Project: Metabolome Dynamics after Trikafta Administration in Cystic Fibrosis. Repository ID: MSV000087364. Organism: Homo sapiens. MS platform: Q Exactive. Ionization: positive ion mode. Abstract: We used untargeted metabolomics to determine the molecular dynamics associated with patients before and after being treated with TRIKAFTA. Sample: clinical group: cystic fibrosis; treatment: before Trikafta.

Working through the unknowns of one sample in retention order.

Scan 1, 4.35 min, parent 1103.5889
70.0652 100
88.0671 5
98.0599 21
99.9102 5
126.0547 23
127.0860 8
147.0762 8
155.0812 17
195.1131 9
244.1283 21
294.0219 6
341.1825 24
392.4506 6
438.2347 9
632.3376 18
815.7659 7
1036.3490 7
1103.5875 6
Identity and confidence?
Small ions: 147.0762 C5H11N2O3+, 98.0599 C5H8NO+, 70.0652 C4H8N+. No formula scored well. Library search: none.

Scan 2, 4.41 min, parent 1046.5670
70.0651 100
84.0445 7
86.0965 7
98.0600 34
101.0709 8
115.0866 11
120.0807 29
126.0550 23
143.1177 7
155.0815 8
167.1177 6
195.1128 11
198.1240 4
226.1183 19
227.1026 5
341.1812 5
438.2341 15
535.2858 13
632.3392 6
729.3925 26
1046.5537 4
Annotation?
Small ions: 155.0815 C7H11N2O2+, 143.1177 C7H15N2O+, 126.0550 C6H8NO2+, 120.0807 C8H10N+, 115.0866 C5H11N2O+, 101.0709 C4H9N2O+, 98.0600 C5H8NO+, 86.0965 C5H12N+, 84.0445 C4H6NO+, 70.0651 C4H8N+. No formula scored well. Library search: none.

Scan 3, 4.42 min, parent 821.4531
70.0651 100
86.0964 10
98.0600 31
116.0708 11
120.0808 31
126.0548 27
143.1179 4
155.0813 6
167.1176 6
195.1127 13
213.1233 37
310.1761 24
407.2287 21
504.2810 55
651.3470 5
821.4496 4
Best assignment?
Likely formula C42H60N8O9 ([M+H]+, ion C42H61N8O9+).
Peaks: 70.0651: C4H8N+ | 86.0964: C5H12N+ | 98.0600: C5H8NO+ | 116.0708: C5H10NO2+ | 120.0808: C8H10N+ | 126.0548: C6H8NO2+ | 143.1179: C7H15N2O+ | 155.0813: C7H11N2O2+ | 167.1176: C9H15N2O+ | 195.1127: C10H15N2O2+ | 213.1233: C10H17N2O3+ | 504.2810: C25H38N5O6+ | 821.4496: precursor

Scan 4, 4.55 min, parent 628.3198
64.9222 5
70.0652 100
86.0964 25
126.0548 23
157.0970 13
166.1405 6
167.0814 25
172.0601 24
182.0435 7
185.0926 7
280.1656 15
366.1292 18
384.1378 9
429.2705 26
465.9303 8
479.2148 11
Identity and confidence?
Small ions: 167.0814 C8H11N2O2+, 157.0970 C7H13N2O2+, 126.0548 C6H8NO2+, 86.0964 C5H12N+, 70.0652 C4H8N+. No formula scored well. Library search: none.

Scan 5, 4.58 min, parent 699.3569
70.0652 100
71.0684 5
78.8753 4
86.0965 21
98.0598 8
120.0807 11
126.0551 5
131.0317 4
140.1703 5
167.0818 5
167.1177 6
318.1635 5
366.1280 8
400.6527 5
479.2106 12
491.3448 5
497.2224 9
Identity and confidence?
Likely formula C31H50N6O12 ([M+H]+, ion C31H51N6O12+). This scan alone may not settle the call.
Peaks: 70.0652: C4H8N+ | 86.0965: C5H12N+ | 98.0598: C5H8NO+ | 120.0807: C8H10N+ | 126.0551: C6H8NO2+ | 167.0818: C8H11N2O2+ | 167.1177: C9H15N2O+ | 491.3448: C23H47N4O7+

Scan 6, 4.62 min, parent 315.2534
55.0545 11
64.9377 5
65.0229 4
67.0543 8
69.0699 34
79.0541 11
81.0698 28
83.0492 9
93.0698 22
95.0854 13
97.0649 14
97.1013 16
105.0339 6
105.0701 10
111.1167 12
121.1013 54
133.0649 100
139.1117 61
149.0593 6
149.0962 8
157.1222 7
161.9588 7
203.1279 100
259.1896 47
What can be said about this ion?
Likely Dibutyl sebacate, CCCCOC(=O)CCCCCCCCC(=O)OCCCC (C18H34O4, [M+H]+). Likely class: Fatty Acyls.
Structure candidates for C18H34O4 [M+H]+, most likely first: 87% Dibutyl sebacate, CCCCOC(=O)CCCCCCCCC(=O)OCCCC | 13% none of these
Peaks: 55.0545: C4H7+ | 65.0229: CH5O3+ | 67.0543: C5H7+ | 69.0699: C5H9+ | 79.0541: C6H7+ | 81.0698: C6H9+ | 83.0492: C5H7O+ | 93.0698: C7H9+ | 95.0854: C7H11+ | 97.0649: C6H9O+ | 97.1013: C7H13+ | 105.0339: C7H5O+ | 105.0701: C8H9+ | 111.1167: C8H15+ | 121.1013: C9H13+ | 133.0649: C9H9O+ | 139.1117: C9H15O+ | 149.0962: C10H13O+ | 157.1222: C9H17O2+ | 203.1279: C10H19O4+ | 259.1896: C14H27O4+

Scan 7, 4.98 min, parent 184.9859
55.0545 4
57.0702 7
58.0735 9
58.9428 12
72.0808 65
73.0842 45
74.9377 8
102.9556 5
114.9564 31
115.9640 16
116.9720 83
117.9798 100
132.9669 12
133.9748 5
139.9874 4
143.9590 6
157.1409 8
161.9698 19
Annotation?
Reads as inorganic or metal-containing ion.

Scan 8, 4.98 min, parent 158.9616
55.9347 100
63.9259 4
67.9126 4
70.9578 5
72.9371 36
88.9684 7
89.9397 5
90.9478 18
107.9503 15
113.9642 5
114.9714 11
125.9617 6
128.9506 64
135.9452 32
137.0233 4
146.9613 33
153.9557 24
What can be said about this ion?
Reads as inorganic or metal-containing ion.

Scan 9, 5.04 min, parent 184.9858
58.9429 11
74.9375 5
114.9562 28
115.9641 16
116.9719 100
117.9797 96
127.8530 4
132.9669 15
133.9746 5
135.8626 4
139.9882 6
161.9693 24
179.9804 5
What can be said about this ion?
Reads as inorganic or metal-containing ion.

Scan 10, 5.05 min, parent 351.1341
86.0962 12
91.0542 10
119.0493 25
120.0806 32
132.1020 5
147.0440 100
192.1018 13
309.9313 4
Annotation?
Likely formula C20H18N2O4 ([M+H]+, ion C20H19N2O4+).
Structure candidates for C20H18N2O4 [M+H]+, most likely first: 12% O=C(C=Cc1ccc(O)cc1)NC(Cc1c[nH]c2ccccc12)C(=O)O | 88% none of these
Peaks: 91.0542: C7H7+ | 119.0493: C8H7O+ | 120.0806: C8H10N+ | 147.0440: C9H7O2+ | 192.1018: C11H14NO2+

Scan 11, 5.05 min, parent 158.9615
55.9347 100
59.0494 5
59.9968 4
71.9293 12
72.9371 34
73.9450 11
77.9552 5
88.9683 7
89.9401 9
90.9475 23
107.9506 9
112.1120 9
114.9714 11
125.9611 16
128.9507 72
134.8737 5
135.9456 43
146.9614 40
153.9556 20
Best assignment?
Reads as inorganic or metal-containing ion.

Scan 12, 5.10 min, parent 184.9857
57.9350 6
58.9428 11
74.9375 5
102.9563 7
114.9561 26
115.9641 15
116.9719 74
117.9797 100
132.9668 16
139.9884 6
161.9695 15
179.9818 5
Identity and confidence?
Reads as inorganic or metal-containing ion.

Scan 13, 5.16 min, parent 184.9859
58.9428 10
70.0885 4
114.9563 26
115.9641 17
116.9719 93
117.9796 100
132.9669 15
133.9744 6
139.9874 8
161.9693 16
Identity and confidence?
Reads as inorganic or metal-containing ion.

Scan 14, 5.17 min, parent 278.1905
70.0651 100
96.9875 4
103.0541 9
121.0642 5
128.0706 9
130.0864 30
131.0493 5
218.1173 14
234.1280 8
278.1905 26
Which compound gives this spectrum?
Likely 2-ethyl-1,5-dimethyl-3,3-diphenylpyrrolinium (EDDP), CCC1=[N+](C)C(C)CC1(c1ccccc1)c1ccccc1 (C20H24N, [M]+).
Structure candidates for C20H24N [M]+, most likely first: 75% 2-ethyl-1,5-dimethyl-3,3-diphenylpyrrolinium (EDDP), CCC1=[N+](C)C(C)CC1(c1ccccc1)c1ccccc1 | 25% none of these
Peaks: 70.0651: C4H8N+ | 103.0541: C8H7+ | 234.1280: C17H16N+ | 278.1905: precursor

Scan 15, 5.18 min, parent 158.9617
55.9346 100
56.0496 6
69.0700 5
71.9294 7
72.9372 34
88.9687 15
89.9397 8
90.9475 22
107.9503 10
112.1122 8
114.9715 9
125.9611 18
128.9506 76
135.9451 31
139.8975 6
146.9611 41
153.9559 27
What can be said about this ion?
Reads as inorganic or metal-containing ion.

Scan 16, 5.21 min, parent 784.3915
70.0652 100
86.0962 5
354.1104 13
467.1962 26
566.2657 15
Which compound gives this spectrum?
Small ions: 86.0962 C5H12N+, 70.0652 C4H8N+. No formula scored well. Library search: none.

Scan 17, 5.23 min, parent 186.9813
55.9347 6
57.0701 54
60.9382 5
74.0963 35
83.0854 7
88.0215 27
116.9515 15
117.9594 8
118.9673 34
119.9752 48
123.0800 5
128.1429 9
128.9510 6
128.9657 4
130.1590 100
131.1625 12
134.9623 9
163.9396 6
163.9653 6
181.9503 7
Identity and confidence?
Reads as inorganic or metal-containing ion. This scan alone may not settle the call.

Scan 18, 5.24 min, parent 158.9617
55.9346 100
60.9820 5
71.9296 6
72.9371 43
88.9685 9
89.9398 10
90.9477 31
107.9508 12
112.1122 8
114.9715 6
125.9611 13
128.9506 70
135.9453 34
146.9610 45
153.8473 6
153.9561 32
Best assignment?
Reads as inorganic or metal-containing ion.

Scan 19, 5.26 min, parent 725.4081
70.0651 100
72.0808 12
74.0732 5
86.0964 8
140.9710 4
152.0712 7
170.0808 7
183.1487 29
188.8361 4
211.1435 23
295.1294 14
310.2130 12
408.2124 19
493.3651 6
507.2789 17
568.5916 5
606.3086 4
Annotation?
Small ions: 152.0712 C8H10NO2+, 86.0964 C5H12N+, 72.0808 C4H10N+, 70.0651 C4H8N+. No formula scored well. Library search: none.
